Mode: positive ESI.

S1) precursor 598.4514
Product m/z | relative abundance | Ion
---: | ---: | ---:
71.085 | 5 | C5H11+
85.101 | 5 | C6H13+
87.044 | 68 | C4H7O2+
89.059 | 11 | C4H9O2+
117.090 | 2 | 
131.070 | 4 | 
133.085 | 10 | C6H13O3+
177.112 | 4 | 
255.231 | 100 | C16H31O2+
Result: Ion C30H64NO10+, likely [M+NH4]+ of C30H60O10; structure open. A better scan would help confirm this. tR 10.4 min.
Chance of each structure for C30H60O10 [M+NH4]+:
  CCCCCCCCCCCCOCCOCCOCCOCCOCCOCCOCCOCCOC(C)=O, p=47%
  something else, p=53%

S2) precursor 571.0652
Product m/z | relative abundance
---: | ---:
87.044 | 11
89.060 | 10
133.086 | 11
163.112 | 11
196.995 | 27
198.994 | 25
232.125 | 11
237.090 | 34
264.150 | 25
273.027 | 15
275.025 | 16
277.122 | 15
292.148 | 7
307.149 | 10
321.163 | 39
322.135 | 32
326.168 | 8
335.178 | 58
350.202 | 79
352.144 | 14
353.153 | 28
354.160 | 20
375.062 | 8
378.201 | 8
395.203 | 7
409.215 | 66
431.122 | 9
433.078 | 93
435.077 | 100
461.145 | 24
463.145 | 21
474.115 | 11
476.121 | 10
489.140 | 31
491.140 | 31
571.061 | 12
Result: Small ions: 163.112 C11H15O+, 89.060 C4H9O2+, 87.044 C4H7O2+. tR 10.9 min.

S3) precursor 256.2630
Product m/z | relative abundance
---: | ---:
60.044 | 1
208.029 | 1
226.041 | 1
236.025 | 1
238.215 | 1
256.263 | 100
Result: Best ion formula, uncertain: C16H34NO+. tR 10.9 min.

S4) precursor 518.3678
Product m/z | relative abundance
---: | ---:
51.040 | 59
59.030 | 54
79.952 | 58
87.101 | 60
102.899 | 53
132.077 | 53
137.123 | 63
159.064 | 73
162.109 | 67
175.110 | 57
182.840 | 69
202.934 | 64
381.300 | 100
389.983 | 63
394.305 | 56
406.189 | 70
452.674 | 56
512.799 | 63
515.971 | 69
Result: Composition C27H52NO8+; not identified further. A better scan would help confirm this. tR 11.0 min.

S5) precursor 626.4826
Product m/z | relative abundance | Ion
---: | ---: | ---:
68.901 | 3 | 
71.086 | 8 | C5H11+
75.031 | 3 | 
87.044 | 11 | C4H7O2+
89.060 | 6 | C4H9O2+
97.100 | 4 | 
108.013 | 3 | 
113.060 | 6 | C6H9O2+
117.090 | 5 | C6H13O2+
133.085 | 6 | C6H13O3+
186.148 | 6 | C10H20NO2+
195.894 | 3 | 
210.184 | 33 | C13H24NO+
215.863 | 3 | 
222.064 | 4 | 
227.211 | 15 | 
259.008 | 4 | 
277.011 | 3 | 
283.262 | 100 | C18H35O2+
318.998 | 4 | 
348.133 | 3 | 
405.416 | 3 | 
525.290 | 3 | 
559.979 | 4 | 
594.250 | 5 | 
Result: Composition C32H68NO10+; not identified further. Likely class: Fatty Acyls. A better scan would help confirm this. tR 11.0 min.

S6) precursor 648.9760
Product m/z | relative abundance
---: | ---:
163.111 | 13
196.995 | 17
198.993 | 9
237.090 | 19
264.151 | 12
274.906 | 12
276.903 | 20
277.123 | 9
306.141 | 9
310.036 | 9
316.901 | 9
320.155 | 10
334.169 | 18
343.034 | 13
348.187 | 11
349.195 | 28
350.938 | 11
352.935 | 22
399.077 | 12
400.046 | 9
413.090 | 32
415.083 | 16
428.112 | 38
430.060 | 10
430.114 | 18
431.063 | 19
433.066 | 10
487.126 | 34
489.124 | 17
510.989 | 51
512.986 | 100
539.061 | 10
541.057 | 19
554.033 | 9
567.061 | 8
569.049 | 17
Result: Small ions: 163.111 C11H15O+. tR 11.0 min.

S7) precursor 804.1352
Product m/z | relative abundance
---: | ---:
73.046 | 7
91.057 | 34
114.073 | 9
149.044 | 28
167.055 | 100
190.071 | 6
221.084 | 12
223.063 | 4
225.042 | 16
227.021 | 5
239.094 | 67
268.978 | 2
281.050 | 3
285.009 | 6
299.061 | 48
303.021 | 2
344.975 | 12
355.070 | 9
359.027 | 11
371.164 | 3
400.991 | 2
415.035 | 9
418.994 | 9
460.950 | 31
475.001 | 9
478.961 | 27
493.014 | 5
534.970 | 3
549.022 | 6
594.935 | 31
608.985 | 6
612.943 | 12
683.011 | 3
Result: Likely siloxane background ion. tR 11.2 min.

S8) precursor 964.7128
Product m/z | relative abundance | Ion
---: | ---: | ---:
54.989 | 3 | 
70.890 | 3 | 
85.101 | 14 | C6H13+
87.044 | 20 | C4H7O2+
89.059 | 100 | C4H9O2+
99.116 | 4 | 
107.069 | 7 | C4H11O3+
117.090 | 18 | C6H13O2+
130.085 | 5 | 
131.069 | 4 | 
133.085 | 68 | C6H13O3+
141.879 | 3 | 
147.985 | 4 | 
152.024 | 3 | 
177.112 | 15 | C8H17O4+
221.816 | 4 | 
313.905 | 4 | 
348.002 | 4 | 
386.927 | 4 | 
466.533 | 4 | C32H68N+
496.440 | 4 | 
616.682 | 4 | 
717.594 | 4 | 
910.913 | 4 | 
Result: [M+NH4]+ of C48H98O17; a weak lead is CCCCCCCCCCCCCCCCOCCOCCOCCOCCOCCOCCOCCOCCOCCOCCOCCOCCOCCOCCOCCOCCO or something close to it. Likely class: Organooxygen compounds. tR 11.2 min.
Chance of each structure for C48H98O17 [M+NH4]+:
  CCCCCCCCCCCCCCCCOCCOCCOCCOCCOCCOCCOCCOCCOCCOCCOCCOCCOCCOCCOCCOCCO, p=59%
  something else, p=41%

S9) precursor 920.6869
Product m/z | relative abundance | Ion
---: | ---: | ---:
83.085 | 5 | C6H11+
85.101 | 15 | C6H13+
87.043 | 15 | C4H7O2+
89.059 | 100 | C4H9O2+
97.100 | 9 | C7H13+
107.070 | 5 | C4H11O3+
111.117 | 4 | 
117.091 | 14 | C6H13O2+
118.106 | 2 | 
130.085 | 4 | 
131.070 | 6 | C6H11O3+
133.086 | 85 | C6H13O3+
176.996 | 2 | 
177.112 | 21 | C8H17O4+
201.234 | 2 | 
283.263 | 20 | C18H35O2+
284.265 | 2 | 
310.282 | 2 | 
311.293 | 47 | C20H39O2+
371.163 | 2 | 
394.474 | 2 | 
566.275 | 2 | 
636.598 | 4 | 
761.973 | 2 | 
Result: [M+NH4]+ of C46H94O16; a weak lead is CCCCCCCCCCCCCCCCOCCOCCOCCOCCOCCOCCOCCOCCOCCOCCOCCOCCOCCOCCOCCO or something close to it. Likely class: Organooxygen compounds. tR 11.2 min.
Chance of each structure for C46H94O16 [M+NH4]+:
  CCCCCCCCCCCCCCCCOCCOCCOCCOCCOCCOCCOCCOCCOCCOCCOCCOCCOCCOCCOCCO, p=37%
  something else, p=63%

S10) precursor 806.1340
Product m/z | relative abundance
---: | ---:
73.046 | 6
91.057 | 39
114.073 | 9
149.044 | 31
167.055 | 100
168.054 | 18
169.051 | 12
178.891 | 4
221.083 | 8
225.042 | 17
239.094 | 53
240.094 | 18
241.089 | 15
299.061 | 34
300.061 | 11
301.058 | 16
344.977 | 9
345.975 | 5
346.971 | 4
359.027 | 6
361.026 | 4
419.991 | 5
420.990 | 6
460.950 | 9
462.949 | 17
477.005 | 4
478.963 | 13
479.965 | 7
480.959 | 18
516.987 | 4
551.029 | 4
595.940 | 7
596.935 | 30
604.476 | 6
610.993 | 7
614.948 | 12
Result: Small ions: 168.054 C10H6N3+, 149.044 C5H9O5+. tR 11.2 min.

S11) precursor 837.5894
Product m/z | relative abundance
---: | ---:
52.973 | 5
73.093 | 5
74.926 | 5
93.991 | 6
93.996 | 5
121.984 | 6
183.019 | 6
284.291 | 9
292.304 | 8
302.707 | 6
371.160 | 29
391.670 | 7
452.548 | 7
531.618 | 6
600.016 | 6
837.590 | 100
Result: Composition C42H86NaO14+; not identified further. Another ion of the same compound would help confirm this. tR 11.3 min.

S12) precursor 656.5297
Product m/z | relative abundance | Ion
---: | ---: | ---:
50.895 | 5 | 
57.070 | 9 | C4H9+
71.085 | 21 | C5H11+
85.100 | 23 | C6H13+
87.044 | 12 | C4H7O2+
89.059 | 100 | 
97.101 | 11 | C7H13+
107.070 | 10 | C4H11O3+
125.132 | 6 | C9H17+
130.086 | 9 | 
133.086 | 80 | 
164.197 | 5 | 
177.112 | 19 | 
236.150 | 8 | 
278.739 | 4 | 
338.324 | 4 | 
363.808 | 5 | 
420.136 | 4 | 
439.414 | 4 | 
446.347 | 20 | 
472.132 | 4 | 
Result: [M+NH4]+ of C34H70O10; a weak lead is CCCCCCCCCCCCCCCCOCCOCCOCCOCCOCCOCCOCCOCCOCCO or something close to it. Likely class: Organooxygen compounds. tR 11.4 min.
Chance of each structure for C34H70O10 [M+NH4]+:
  CCCCCCCCCCCCCCCCOCCOCCOCCOCCOCCOCCOCCOCCOCCO, p=68%
  something else, p=32%

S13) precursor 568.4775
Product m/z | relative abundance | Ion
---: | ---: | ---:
57.070 | 7 | C4H9+
69.070 | 4 | 
71.085 | 23 | C5H11+
73.065 | 4 | C4H9O+
83.086 | 7 | C6H11+
85.101 | 16 | C6H13+
87.044 | 26 | C4H7O2+
89.059 | 100 | 
97.101 | 4 | C7H13+
97.863 | 4 | 
100.948 | 4 | 
104.853 | 4 | 
107.070 | 9 | C4H11O3+
130.086 | 11 | 
133.086 | 82 | 
158.866 | 4 | 
177.112 | 21 | 
195.908 | 4 | 
207.876 | 4 | 
214.873 | 4 | 
238.278 | 4 | 
277.178 | 4 | C17H25O3+
301.746 | 3 | 
301.780 | 4 | 
329.001 | 4 | 
376.437 | 4 | 
447.391 | 4 | 
506.979 | 4 | 
522.244 | 4 | 
Result: [M+NH4]+ of C30H62O8; a weak lead is CCCCCCCCCCCCCCCCOCCOCCOCCOCCOCCOCCOCCO or something close to it. Likely class: Organooxygen compounds. tR 11.4 min.
Chance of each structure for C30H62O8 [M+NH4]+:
  CCCCCCCCCCCCCCCCOCCOCCOCCOCCOCCOCCOCCO, p=63%
  something else, p=37%

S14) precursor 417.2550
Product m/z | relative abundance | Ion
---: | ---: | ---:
249.068 | 5 | 
305.129 | 41 | C17H22O3P+
361.191 | 100 | C21H30O3P+ (C4H8 lost)
417.258 | 6 | C25H38O3P+ precursor
Result: Ion C25H38O3P+, likely [M+H]+ of C25H37O3P; structure open. Likely class: Benzene and substituted derivatives. tR 11.5 min.
Chance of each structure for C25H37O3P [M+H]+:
  CC(C)(C)c1ccc(OP(C)(=O)Oc2ccc(C(C)(C)C)cc2C(C)(C)C)cc1 (in silico), p=8%
  Cc1ccc(OP(O)Oc2ccc(C(C)(C)C)cc2C(C)(C)C)c(C(C)(C)C)c1, p=5%
  Cc1cc(C(C)(C)C)ccc1OP(O)Oc1ccc(C(C)(C)C)cc1C(C)(C)C, p=4%
  something else, p=83%

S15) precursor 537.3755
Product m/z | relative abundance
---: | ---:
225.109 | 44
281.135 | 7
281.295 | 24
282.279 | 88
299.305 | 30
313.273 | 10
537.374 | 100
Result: Best ion formula, uncertain: C29H54NaO7+. tR 11.5 min.

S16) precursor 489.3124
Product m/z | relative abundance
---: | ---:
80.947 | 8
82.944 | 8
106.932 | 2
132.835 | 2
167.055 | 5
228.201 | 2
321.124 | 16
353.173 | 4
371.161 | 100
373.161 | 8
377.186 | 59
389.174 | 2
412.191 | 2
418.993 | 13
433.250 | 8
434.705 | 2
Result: Composition C29H46O4P+; not identified further. A better scan would help confirm this. tR 11.5 min.

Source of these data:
Source given for the study: environmental samples
Instrument: Q Exactive
Study design: Deep (>500 m) Pacific Ocean seawater samples from several sites were analysed for refractory dissolved organic matter by untargeted mass spectrometry. The design is descriptive across sampling sites, with blanks and standards as controls.
Material: deep seawater dissolved organic matter
Setting: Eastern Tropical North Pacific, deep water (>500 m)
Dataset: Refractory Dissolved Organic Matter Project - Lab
Keywords: dissolved organic matter
